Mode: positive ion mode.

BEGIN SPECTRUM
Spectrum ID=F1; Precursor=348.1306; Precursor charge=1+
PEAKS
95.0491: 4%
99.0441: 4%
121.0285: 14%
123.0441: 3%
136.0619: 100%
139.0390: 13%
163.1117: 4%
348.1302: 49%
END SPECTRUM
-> Ion C15H18N5O5+, likely [M+H]+ of C15H17N5O5; structure open. Class: Purine nucleosides. Confidence 0.84. It comes off at 0.4 min.
Annotated peaks: 348.1302: C15H18N5O5+ precursor; 139.0390: C7H7O3+; 136.0619: C5H6N5+; 121.0285: C7H5O2+

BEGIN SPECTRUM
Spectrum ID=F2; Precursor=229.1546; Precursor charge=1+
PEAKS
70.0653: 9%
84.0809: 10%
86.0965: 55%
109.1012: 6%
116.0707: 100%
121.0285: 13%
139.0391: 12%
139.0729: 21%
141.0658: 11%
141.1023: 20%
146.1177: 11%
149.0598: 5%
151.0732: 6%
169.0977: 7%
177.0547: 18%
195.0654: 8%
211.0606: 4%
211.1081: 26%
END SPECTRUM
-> Tentatively H-Ile-Pro-OH, CCC(C)C(N)C(=O)N1CCCC1C(=O)O or a related isomer (C11H20N2O3, [M+H]+). Class: Carboxylic acids and derivatives. Confidence 0.58. It comes off at 0.9 min.
Possible structures for C11H20N2O3 [M+H]+ (probability): 34% H-Ile-Pro-OH, CCC(C)C(N)C(=O)N1CCCC1C(=O)O; 9% Leucylproline, CC(C)CC(N)C(=O)N1CCCC1C(=O)O; 57% not listed
Annotated peaks: 169.0977: C8H13N2O2+ (loss of C3H8O); 146.1177: C7H16NO2+ (loss of C4H5NO); 141.1023: C7H13N2O+ (loss of C4H8O2); 141.0658: C6H9N2O2+ (loss of C5H12O); 121.0285: C7H5O2+; 116.0707: C5H10NO2+; 109.1012: C8H13+; 86.0965: C5H12N+; 84.0809: C5H10N+; 70.0653: C4H8N+

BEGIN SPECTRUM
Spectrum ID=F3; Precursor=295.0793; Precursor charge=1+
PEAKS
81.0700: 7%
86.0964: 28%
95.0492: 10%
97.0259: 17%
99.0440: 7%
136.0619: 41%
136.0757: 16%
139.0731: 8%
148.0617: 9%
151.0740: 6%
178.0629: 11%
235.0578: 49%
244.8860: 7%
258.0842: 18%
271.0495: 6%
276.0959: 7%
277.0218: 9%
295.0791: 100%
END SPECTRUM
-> Mass differences fit C2H4O2 to 235.0578. By mass alone: 148.0617 C6H6N5+, 136.0757 C8H10NO+, 136.0619 C5H6N5+, 99.0440 C5H7O2+, 95.0492 C6H7O+, 86.0964 C5H12N+, 81.0700 C6H9+. It comes off at 1.1 min.

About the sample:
Species: Alternaria
Mass spectrometer: Q Exactive
Preparation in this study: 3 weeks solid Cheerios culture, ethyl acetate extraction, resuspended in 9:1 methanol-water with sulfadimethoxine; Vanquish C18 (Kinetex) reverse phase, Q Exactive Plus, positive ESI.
Extract: ethyl acetate
Time: 3 weeks
Method: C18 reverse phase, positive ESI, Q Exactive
Material: fungal culture extract
Study: Chemical and Genetic Fungal Diversity
Tags: LCMS, ALTERNARIA
Accession: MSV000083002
